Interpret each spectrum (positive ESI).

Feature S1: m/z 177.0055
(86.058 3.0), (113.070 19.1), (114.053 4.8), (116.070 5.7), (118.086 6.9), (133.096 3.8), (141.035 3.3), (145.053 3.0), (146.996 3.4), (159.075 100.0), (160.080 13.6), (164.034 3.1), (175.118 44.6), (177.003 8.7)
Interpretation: Ion formula probably C6H6KN2O2+. This ion alone may not settle the call. Some main peaks are unassigned, so the spectrum may be mixed. Retention time: 0.3 min.

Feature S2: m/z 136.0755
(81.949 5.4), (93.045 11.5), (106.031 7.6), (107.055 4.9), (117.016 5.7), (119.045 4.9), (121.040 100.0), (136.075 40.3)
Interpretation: Ion formula probably C8H10NO+. Possibly formed in the source. Some main peaks are unassigned, so the spectrum may be mixed. Retention time: 0.4 min.

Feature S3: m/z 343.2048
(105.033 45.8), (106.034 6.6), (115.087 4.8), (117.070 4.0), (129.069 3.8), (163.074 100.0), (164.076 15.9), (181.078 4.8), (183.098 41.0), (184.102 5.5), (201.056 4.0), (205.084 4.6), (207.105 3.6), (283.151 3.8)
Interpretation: Ion formula probably C16H32NaO6+. This scan alone may not settle the call. Confidence 0.80. Retention time: 1.1 min.
Possible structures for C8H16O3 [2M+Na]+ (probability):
  14% Ethyl 3-hydroxyhexanoate, CCCC(O)CC(=O)OCC
  86% none of these

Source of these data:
Sample origin: Homo sapiens
MS platform: maXis
Study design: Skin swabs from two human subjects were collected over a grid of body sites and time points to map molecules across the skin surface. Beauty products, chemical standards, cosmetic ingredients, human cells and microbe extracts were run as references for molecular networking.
Material: skin swab
Title: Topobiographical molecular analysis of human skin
